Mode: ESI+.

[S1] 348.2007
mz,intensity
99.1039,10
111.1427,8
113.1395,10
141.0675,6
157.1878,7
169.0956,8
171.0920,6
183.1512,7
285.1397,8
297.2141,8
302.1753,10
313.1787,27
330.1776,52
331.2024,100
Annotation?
Best ion formula, uncertain: C16H30NO7+. A better scan would help confirm this. Some main peaks are unassigned, so the spectrum may be mixed. Observed at 22 s.

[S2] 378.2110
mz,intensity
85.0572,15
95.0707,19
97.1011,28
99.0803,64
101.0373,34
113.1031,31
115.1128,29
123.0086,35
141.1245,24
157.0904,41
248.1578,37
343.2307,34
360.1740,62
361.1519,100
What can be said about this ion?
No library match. No confident formula. Fragments with one fitting formula: 99.0803 C6H11O+, 97.1011 C7H13+. Observed at 24 s.

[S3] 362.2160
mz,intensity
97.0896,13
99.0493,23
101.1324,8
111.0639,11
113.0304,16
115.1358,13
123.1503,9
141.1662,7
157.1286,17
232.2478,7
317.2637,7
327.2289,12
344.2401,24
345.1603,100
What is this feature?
Composition C17H32NO7+; not identified further. A better scan would help confirm this. Some main peaks are unassigned, so the spectrum may be mixed. Observed at 24 s.

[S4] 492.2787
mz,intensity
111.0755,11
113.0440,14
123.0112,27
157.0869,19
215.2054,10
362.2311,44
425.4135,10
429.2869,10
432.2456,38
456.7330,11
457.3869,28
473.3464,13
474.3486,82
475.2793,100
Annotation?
Composition C23H42NO10+; not identified further. A better scan would help confirm this. Observed at 34 s.

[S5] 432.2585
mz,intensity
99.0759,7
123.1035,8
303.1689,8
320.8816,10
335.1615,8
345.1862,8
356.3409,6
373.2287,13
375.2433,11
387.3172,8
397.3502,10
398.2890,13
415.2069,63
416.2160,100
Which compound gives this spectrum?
Best ion formula, uncertain: C21H38NO8+. A better scan would help confirm this. Some main peaks are unassigned, so the spectrum may be mixed. Observed at 46 s.

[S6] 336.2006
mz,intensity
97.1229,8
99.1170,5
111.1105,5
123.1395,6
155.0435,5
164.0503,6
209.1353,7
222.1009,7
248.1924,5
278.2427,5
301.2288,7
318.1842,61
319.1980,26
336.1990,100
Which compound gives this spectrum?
Best ion formula, uncertain: C15H30NO7+. This ion alone may not settle the call. Observed at 47 s.

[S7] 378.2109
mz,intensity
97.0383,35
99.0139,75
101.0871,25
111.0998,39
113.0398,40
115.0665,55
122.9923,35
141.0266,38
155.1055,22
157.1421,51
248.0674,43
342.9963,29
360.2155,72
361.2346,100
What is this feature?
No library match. No confident formula. Observed at 58 s.

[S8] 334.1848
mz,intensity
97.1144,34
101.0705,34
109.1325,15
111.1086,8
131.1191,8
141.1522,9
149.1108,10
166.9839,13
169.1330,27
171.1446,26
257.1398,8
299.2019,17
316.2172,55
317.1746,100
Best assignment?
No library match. No confident formula. Fragments with one fitting formula: 169.1330 C9H17N2O+, 101.0705 C4H9N2O+. Observed at 59 s.

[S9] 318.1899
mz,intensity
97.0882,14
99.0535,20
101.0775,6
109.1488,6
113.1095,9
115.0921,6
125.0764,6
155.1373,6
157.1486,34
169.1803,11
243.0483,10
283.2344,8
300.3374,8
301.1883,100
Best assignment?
Composition C15H28NO6+; not identified further. A better scan would help confirm this. Observed at 60 s.

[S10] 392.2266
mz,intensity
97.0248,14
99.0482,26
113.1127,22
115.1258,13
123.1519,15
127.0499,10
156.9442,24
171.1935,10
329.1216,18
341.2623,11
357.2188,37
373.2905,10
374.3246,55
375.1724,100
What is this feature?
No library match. No confident formula. Fragments with one fitting formula: 127.0499 C5H7N2O2+. Observed at 62 s.

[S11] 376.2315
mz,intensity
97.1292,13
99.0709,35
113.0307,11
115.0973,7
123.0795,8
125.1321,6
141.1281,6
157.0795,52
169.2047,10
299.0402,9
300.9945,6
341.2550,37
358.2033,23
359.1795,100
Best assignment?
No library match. No confident formula. Fragments with one fitting formula: 125.1321 C9H17+, 115.0973 C4H11N4+. Observed at 64 s.

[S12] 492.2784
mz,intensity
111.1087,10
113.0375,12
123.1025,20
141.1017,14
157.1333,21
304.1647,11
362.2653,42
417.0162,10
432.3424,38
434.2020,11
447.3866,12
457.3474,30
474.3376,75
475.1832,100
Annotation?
Composition C23H42NO10+; not identified further. A better scan would help confirm this. Some main peaks are unassigned, so the spectrum may be mixed. Observed at 67 s.

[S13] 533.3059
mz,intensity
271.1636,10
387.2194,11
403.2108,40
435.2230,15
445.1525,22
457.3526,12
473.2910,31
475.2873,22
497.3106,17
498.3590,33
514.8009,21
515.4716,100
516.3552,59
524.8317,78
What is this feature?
Best ion formula, uncertain: C28H46NaO8+. A better scan would help confirm this. Some main peaks are unassigned, so the spectrum may be mixed. Observed at 68 s.

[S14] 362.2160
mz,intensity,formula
97.1197,14,
99.0353,26,
101.0476,10,
111.0257,9,
113.1347,15,
115.0880,10,
123.1443,9,
157.0995,13,
215.1064,7,C14H15O2+
299.2148,6,
302.2268,6,
327.1049,12,
344.3263,28,
345.2150,100,
Which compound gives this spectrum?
Composition C17H32NO7+; not identified further. A better scan would help confirm this. Observed at 73 s.

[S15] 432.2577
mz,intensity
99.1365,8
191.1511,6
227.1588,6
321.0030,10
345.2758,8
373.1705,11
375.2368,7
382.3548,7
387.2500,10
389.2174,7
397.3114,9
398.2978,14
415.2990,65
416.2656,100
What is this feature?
Best ion formula, uncertain: C21H38NO8+. A better scan would help confirm this. Observed at 85 s.

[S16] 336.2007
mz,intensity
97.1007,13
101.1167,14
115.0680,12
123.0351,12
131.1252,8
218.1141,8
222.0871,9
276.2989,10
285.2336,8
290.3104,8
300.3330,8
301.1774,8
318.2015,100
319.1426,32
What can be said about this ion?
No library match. No confident formula. Fragments with one fitting formula: 97.1007 C7H13+. Observed at 89 s.

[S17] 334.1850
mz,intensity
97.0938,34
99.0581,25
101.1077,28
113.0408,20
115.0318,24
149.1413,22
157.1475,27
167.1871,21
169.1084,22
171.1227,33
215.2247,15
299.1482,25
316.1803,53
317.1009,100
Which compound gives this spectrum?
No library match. No confident formula. Neutral losses: H2O + NH3 to 299.1482. Fragments with one fitting formula: 101.1077 C5H13N2+. Observed at 94 s.

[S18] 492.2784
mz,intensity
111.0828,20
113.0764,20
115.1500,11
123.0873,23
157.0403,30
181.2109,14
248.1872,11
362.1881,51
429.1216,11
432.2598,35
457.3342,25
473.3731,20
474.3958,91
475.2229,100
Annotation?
Composition C23H42NO10+; not identified further. A better scan would help confirm this. Some main peaks are unassigned, so the spectrum may be mixed. Observed at 97 s.

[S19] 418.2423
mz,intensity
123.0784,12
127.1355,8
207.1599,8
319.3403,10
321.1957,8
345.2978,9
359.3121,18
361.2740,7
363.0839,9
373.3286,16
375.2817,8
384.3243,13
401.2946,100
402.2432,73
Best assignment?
Best ion formula, uncertain: C20H36NO8+. A better scan would help confirm this. Some main peaks are unassigned, so the spectrum may be mixed. Observed at 101 s.

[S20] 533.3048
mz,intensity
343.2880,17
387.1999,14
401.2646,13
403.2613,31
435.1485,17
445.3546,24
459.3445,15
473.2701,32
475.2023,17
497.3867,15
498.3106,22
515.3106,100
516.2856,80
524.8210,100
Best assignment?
Composition C25H45N2O10+; not identified further. This ion alone may not settle the call. Observed at 104 s.

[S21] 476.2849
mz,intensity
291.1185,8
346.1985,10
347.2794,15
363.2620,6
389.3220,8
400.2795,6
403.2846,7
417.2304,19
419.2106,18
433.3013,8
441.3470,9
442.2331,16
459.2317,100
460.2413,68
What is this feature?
Best ion formula, uncertain: C23H42NO9+. A better scan would help confirm this. Some main peaks are unassigned, so the spectrum may be mixed. Observed at 116 s.

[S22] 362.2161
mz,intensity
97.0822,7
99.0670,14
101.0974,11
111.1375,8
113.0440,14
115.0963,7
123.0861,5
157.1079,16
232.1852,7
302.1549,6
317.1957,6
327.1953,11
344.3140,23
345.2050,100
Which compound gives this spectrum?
Composition C17H32NO7+; not identified further. A better scan would help confirm this. Some main peaks are unassigned, so the spectrum may be mixed. Observed at 119 s.

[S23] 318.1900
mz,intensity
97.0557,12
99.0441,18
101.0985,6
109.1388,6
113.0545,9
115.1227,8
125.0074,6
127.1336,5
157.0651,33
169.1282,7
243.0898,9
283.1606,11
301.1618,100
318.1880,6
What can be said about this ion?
Best ion formula, uncertain: C15H28NO6+. A better scan would help confirm this. Observed at 121 s.

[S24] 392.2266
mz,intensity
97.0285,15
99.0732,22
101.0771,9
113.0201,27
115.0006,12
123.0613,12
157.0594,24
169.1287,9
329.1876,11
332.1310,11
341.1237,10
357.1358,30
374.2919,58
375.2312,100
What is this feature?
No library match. No confident formula. Fragments with one fitting formula: 97.0285 C5H5O2+. Observed at 123 s.

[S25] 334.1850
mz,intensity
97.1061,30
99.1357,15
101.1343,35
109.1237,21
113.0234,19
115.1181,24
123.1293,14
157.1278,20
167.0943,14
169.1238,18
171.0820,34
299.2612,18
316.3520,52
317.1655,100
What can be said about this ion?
Composition C15H28NO7+; not identified further. A better scan would help confirm this. Some main peaks are unassigned, so the spectrum may be mixed. Observed at 132 s.

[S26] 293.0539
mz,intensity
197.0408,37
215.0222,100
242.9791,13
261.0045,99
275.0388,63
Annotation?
Likely inorganic or metal-containing ion. A better scan would help confirm this. Observed at 142 s.

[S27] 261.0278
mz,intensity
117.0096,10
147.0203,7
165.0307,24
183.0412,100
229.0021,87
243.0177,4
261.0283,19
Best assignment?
Likely metal adduct ion. Observed at 142 s.

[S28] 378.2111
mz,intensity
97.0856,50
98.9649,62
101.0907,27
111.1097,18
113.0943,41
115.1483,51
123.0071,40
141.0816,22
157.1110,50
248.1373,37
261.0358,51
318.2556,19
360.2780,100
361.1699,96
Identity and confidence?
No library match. No confident formula. Fragments with one fitting formula: 115.1483 C8H19+. Observed at 144 s.

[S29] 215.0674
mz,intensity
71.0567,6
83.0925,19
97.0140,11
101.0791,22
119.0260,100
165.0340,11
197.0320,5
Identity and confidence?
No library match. Ranked ion formulas (unconfirmed): C6H16O6P+ (score 0.12, explains 28%). Observed at 148 s.

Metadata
Source: Homo sapiens
Instrument: LTQ Velos ETD
Method: LC-MS/MS lipidomics positive mode
Clinical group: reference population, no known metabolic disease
Material: blood plasma
Project: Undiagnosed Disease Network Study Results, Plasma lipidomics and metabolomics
